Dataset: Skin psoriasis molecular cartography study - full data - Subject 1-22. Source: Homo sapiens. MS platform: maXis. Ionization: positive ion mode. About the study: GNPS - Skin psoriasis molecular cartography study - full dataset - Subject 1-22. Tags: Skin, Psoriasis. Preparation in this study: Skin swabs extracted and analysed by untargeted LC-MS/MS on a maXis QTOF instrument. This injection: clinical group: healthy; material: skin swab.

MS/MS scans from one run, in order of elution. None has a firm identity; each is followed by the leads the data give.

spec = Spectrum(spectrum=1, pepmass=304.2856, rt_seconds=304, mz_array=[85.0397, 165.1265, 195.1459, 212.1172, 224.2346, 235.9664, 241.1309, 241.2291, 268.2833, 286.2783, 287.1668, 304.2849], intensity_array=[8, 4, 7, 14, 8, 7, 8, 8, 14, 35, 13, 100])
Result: Tentative composition C17H38NO3+. A better scan would help confirm this.

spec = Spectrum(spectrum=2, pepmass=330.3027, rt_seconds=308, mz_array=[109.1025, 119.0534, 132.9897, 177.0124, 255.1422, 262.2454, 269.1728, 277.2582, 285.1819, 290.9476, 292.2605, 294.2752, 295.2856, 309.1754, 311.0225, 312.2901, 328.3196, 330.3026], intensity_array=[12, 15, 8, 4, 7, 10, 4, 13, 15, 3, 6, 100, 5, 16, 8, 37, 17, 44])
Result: Ion formula C19H40NO3+; adduct and structure open. A better scan would help confirm this. Some main peaks are unassigned, so the spectrum may be mixed.

spec = Spectrum(spectrum=3, pepmass=330.2990, rt_seconds=309, mz_array=[95.0878, 211.2057, 212.2077, 232.0566, 236.9689, 238.2568, 249.2629, 251.2374, 264.2690, 277.2486, 292.2354, 294.2802, 294.8505, 295.2889, 312.2866, 313.3009, 330.3000], intensity_array=[5, 9, 4, 5, 3, 6, 4, 5, 6, 5, 6, 100, 2, 27, 27, 6, 17], label=["", "C14H27O+", "", "", "", "", "", "C17H31O+ loss of C2H9NO2", "C18H34N+ loss of CH6O3", "", "", "C19H36NO+ loss of 2 H2O", "", "", "", "", "C19H40NO3+ (precursor)"])
Result: Ion formula C19H40NO3+; adduct and structure open. A better scan would help confirm this. Estimated probability 0.94.

spec = Spectrum(spectrum=4, pepmass=330.3002, rt_seconds=309, mz_array=[123.1118, 211.2050, 228.2494, 245.0748, 245.9075, 247.2049, 262.2499, 264.2692, 276.2587, 277.2503, 292.2802, 294.2787, 295.2816, 296.2875, 307.0650, 312.2931, 313.2935, 330.3031], intensity_array=[6, 10, 9, 8, 6, 7, 8, 27, 10, 11, 7, 100, 10, 6, 6, 18, 5, 33], label=["", "C14H27O+", "", "", "", "", "", "C18H34N+ loss of CH6O3", "", "C19H33O+ loss of 2 H2O + NH3", "", "C19H36NO+ loss of 2 H2O", "", "", "", "", "", "C19H40NO3+ (precursor)"])
Result: Ion formula C19H40NO3+; adduct and structure open. A better scan would help confirm this. Estimated probability 0.94.

spec = Spectrum(spectrum=5, pepmass=299.3055, rt_seconds=314, mz_array=[129.0527, 188.1167, 257.2527, 258.2399, 265.1892, 268.2242, 268.2618, 269.2682, 282.2790, 287.0850, 299.3075], intensity_array=[5, 4, 21, 6, 23, 4, 75, 52, 62, 9, 100], label=["", "", "", "", "", "", "C17H34NO+ loss of CH5N", "", "C18H36NO+ loss of NH3", "", "C18H39N2O+ (precursor)"])
Result: Ion C18H39N2O+, likely [M+H]+ of C18H38N2O; structure open. A better scan would help confirm this. Estimated probability 0.92.
Chance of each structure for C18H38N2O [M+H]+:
  N-[3-(methylamino)propyl]tetradecanamide, CCCCCCCCCCCCCC(=O)NCCCNC (20%)
  other (80%)

spec = Spectrum(spectrum=6, pepmass=371.3291, rt_seconds=316, mz_array=[123.0877, 137.0629, 151.1201, 155.0691, 268.2635, 269.2691, 288.0273, 369.0146, 369.1602, 369.2939, 371.3268], intensity_array=[3, 4, 3, 5, 100, 20, 3, 3, 2, 3, 26], label=["", "", "", "C8H11O3+", "C17H34NO+", "", "", "", "", "", "C21H43N2O3+ (precursor)"])
Result: Tentative composition C21H43N2O3+. Estimated probability 0.77.

spec = Spectrum(spectrum=7, pepmass=371.3282, rt_seconds=316, mz_array=[268.2630, 269.2661, 371.3266], intensity_array=[100, 17, 21], label=["C17H34NO+", "", "C21H43N2O3+ (precursor)"])
Result: Tentative composition C21H43N2O3+. Estimated probability 0.77.

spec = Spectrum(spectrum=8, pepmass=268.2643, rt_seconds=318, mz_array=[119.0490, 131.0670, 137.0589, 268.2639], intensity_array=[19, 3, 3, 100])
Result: Tentative composition C17H34NO+. A better scan would help confirm this.

spec = Spectrum(spectrum=9, pepmass=371.3275, rt_seconds=318, mz_array=[268.2635, 269.2668, 371.3274], intensity_array=[100, 18, 21], label=["C17H34NO+", "", "C21H43N2O3+ (precursor)"])
Result: Tentative composition C21H43N2O3+. Estimated probability 0.77.

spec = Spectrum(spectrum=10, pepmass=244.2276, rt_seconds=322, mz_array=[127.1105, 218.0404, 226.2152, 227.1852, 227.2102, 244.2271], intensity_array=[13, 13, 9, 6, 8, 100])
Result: Ion C14H30NO2+, likely [M+H]+ of C14H29NO2; structure open.

spec = Spectrum(spectrum=11, pepmass=344.3159, rt_seconds=323, mz_array=[93.0567, 95.0845, 109.0982, 137.1287, 169.1299, 190.9527, 212.9292, 276.2647, 278.2797, 296.2910, 306.2834, 308.2950, 309.2978, 314.1367, 326.3035, 341.1344, 342.1438, 344.3157], intensity_array=[10, 15, 7, 7, 9, 14, 8, 7, 10, 7, 8, 100, 27, 7, 33, 16, 7, 36], label=["C6H7N+•", "C7H11+", "", "", "", "", "", "", "", "", "", "C20H38NO+ loss of 2 H2O", "", "", "C20H40NO2+ loss of H2O", "", "", "C20H42NO3+ (precursor)"])
Result: Ion C20H42NO3+, likely [M+H]+ of C20H41NO3; structure open. Estimated probability 0.85.

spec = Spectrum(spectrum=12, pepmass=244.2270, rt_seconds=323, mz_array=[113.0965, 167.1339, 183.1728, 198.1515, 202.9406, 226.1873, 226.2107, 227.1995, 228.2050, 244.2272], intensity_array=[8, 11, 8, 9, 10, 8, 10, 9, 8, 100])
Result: Tentative composition C14H30NO2+.

spec = Spectrum(spectrum=13, pepmass=344.3153, rt_seconds=324, mz_array=[83.0494, 107.0736, 156.0838, 225.2246, 226.2239, 271.2452, 276.2727, 278.2798, 288.2726, 290.2907, 306.2781, 308.2962, 309.2970, 310.3011, 326.3071, 327.3174, 341.1321, 344.3143], intensity_array=[4, 3, 3, 4, 5, 4, 3, 7, 5, 6, 6, 100, 33, 3, 23, 7, 7, 30], label=["", "", "", "", "", "", "", "", "", "", "", "C20H38NO+ loss of 2 H2O", "", "", "C20H40NO2+ loss of H2O", "", "", "C20H42NO3+ (precursor)"])
Result: Ion formula C20H42NO3+; adduct and structure open. A better scan would help confirm this. Estimated probability 0.97.

spec = Spectrum(spectrum=14, pepmass=344.3149, rt_seconds=325, mz_array=[105.0689, 136.9214, 208.9730, 215.1287, 225.2231, 278.2831, 279.2922, 291.2688, 306.2748, 307.2780, 308.2926, 309.2941, 311.2343, 326.2761, 326.3069, 327.3096, 341.1309, 344.3143], intensity_array=[5, 8, 5, 5, 7, 11, 10, 7, 12, 11, 100, 44, 5, 6, 46, 6, 22, 30], label=["C8H9+", "", "", "", "", "C19H36N+ loss of CH6O3", "", "C20H35O+ loss of 2 H2O + NH3", "", "", "C20H38NO+ loss of 2 H2O", "", "", "", "C20H40NO2+ loss of H2O", "", "", "C20H42NO3+ (precursor)"])
Result: Ion C20H42NO3+, likely [M+H]+ of C20H41NO3; structure open. A better scan would help confirm this. Estimated probability 0.84.

spec = Spectrum(spectrum=15, pepmass=272.2213, rt_seconds=344, mz_array=[90.0554, 109.1020, 183.1746, 220.0226, 231.0272, 249.8815, 272.2230], intensity_array=[100, 8, 6, 8, 10, 5, 76], label=["C3H8NO2+", "C8H13+", "C12H23O+ loss of C3H7NO2", "", "", "", "C15H30NO3+ (precursor)"])
Result: Likely 2-(dodecanoylamino)propanoic acid, CCCCCCCCCCCC(=O)NC(C)C(=O)O or a close isomer (C15H29NO3, [M+H]+). Class: Carboxylic acids and derivatives. Estimated probability 0.79.
Chance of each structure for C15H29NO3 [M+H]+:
  2-(dodecanoylamino)propanoic acid, CCCCCCCCCCCC(=O)NC(C)C(=O)O (39%)
  N-Dodecanoyl-N-methylglycine, CCCCCCCCCCCC(=O)N(C)CC(=O)O (17%)
  other (44%)

spec = Spectrum(spectrum=16, pepmass=272.2218, rt_seconds=345, mz_array=[90.0554, 179.1568, 183.1716, 230.1341, 237.2187, 272.2206], intensity_array=[100, 2, 6, 5, 7, 72], label=["C3H8NO2+", "", "", "", "", "C15H30NO3+ (precursor)"])
Result: Ion C15H30NO3+, likely [M+H]+ of C15H29NO3; structure open. Class: Carboxylic acids and derivatives. Estimated probability 0.75.
Chance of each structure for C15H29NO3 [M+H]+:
  2-(dodecanoylamino)propanoic acid, CCCCCCCCCCCC(=O)NC(C)C(=O)O (30%)
  N-Dodecanoyl-N-methylglycine, CCCCCCCCCCCC(=O)N(C)CC(=O)O (7%)
  other (63%)

spec = Spectrum(spectrum=17, pepmass=272.2211, rt_seconds=345, mz_array=[85.1007, 90.0541, 184.0030, 190.0997, 201.1715, 230.1411, 254.2029, 272.2198], intensity_array=[10, 100, 8, 7, 9, 6, 3, 53], label=["C6H13+", "C3H8NO2+", "", "", "", "", "", "C15H30NO3+ (precursor)"])
Result: [M+H]+ of C15H29NO3; a weak lead is N-Dodecanoyl-N-methylglycine, CCCCCCCCCCCC(=O)N(C)CC(=O)O or something close to it. Class: Carboxylic acids and derivatives. Estimated probability 0.63.
Chance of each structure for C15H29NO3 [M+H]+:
  N-Dodecanoyl-N-methylglycine, CCCCCCCCCCCC(=O)N(C)CC(=O)O (63%)
  2-(dodecanoylamino)propanoic acid, CCCCCCCCCCCC(=O)NC(C)C(=O)O (6%)
  other (31%)

spec = Spectrum(spectrum=18, pepmass=272.2227, rt_seconds=346, mz_array=[90.0556, 183.1794, 184.1812, 230.1371, 231.1223, 255.1176, 270.3239, 272.2214], intensity_array=[100, 21, 7, 12, 5, 8, 6, 73], label=["C3H8NO2+", "", "", "", "", "", "", "C15H30NO3+ (precursor)"])
Result: Ion C15H30NO3+, likely [M+H]+ of C15H29NO3; structure open. Class: Carboxylic acids and derivatives. A better scan would help confirm this. Estimated probability 0.85.
Chance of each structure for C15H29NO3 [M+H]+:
  N-Dodecanoyl-N-methylglycine, CCCCCCCCCCCC(=O)N(C)CC(=O)O (34%)
  other (66%)

spec = Spectrum(spectrum=19, pepmass=399.3577, rt_seconds=349, mz_array=[84.0443, 145.0977, 161.1317, 184.1429, 255.1171, 296.2966, 297.2989, 298.2990, 327.0390, 332.1687, 352.1851, 380.3264, 383.2905, 397.2051, 397.3242, 399.3600], intensity_array=[5, 3, 3, 3, 5, 100, 24, 3, 3, 3, 3, 4, 4, 4, 3, 16], label=["C4H6NO+", "", "", "", "", "C19H38NO+", "", "", "", "", "", "", "", "", "", "C23H47N2O3+ (precursor)"])
Result: Likely pendecamaine, CCCCCCCCCCCCCCCC(=O)NCCC[N+](C)(C)CC(=O)[O-] or a close isomer (C23H46N2O3, [M+H]+). Class: Carboxylic acids and derivatives. Estimated probability 0.79.
Chance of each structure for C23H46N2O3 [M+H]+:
  pendecamaine, CCCCCCCCCCCCCCCC(=O)NCCC[N+](C)(C)CC(=O)[O-] (79%)
  other (21%)

spec = Spectrum(spectrum=20, pepmass=399.3579, rt_seconds=350, mz_array=[296.2947, 297.2985, 298.3051, 399.3588], intensity_array=[100, 25, 3, 25], label=["C19H38NO+", "", "", "C23H47N2O3+ (precursor)"])
Result: Likely pendecamaine, CCCCCCCCCCCCCCCC(=O)NCCC[N+](C)(C)CC(=O)[O-] or a close isomer (C23H46N2O3, [M+H]+). A better scan would help confirm this. Estimated probability 0.76.
Chance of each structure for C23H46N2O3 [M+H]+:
  pendecamaine, CCCCCCCCCCCCCCCC(=O)NCCC[N+](C)(C)CC(=O)[O-] (76%)
  other (24%)

spec = Spectrum(spectrum=21, pepmass=399.3592, rt_seconds=351, mz_array=[97.0979, 296.2953, 297.2971, 399.3565], intensity_array=[2, 100, 18, 22], label=["", "C19H38NO+", "", "C23H47N2O3+ (precursor)"])
Result: Likely pendecamaine, CCCCCCCCCCCCCCCC(=O)NCCC[N+](C)(C)CC(=O)[O-] or a close isomer (C23H46N2O3, [M+H]+). A better scan would help confirm this. Estimated probability 0.76.
Chance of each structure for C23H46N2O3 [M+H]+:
  pendecamaine, CCCCCCCCCCCCCCCC(=O)NCCC[N+](C)(C)CC(=O)[O-] (76%)
  other (24%)

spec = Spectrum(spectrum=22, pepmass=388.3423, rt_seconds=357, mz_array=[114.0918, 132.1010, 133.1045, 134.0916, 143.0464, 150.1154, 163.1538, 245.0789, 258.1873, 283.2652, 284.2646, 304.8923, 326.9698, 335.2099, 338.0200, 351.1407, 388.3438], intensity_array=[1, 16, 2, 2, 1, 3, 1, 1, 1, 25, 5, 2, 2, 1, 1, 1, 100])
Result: Tentative composition C22H46NO4+. A better scan would help confirm this.

spec = Spectrum(spectrum=23, pepmass=388.3423, rt_seconds=358, mz_array=[88.0732, 114.0944, 132.0416, 132.1030, 149.0287, 280.8365, 283.2635, 284.2253, 284.2680, 287.0383, 343.9799, 370.3342, 388.3428], intensity_array=[2, 2, 2, 22, 4, 2, 46, 2, 10, 3, 1, 2, 100], label=["", "", "", "C6H14NO2+", "", "", "C18H35O2+", "", "", "", "", "", "C22H46NO4+ (precursor)"])
Result: Tentative composition C22H46NO4+. A better scan would help confirm this. Estimated probability 0.77.

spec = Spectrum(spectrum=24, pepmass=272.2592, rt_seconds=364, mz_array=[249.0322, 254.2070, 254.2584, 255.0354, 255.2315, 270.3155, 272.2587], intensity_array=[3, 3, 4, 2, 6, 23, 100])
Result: Tentative composition C16H34NO2+.

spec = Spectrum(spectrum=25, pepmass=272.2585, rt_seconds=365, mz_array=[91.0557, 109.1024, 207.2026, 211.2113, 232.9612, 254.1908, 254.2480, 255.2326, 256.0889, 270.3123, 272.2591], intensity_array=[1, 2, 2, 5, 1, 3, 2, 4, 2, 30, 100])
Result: Ion formula C16H34NO2+; adduct and structure open. A better scan would help confirm this.
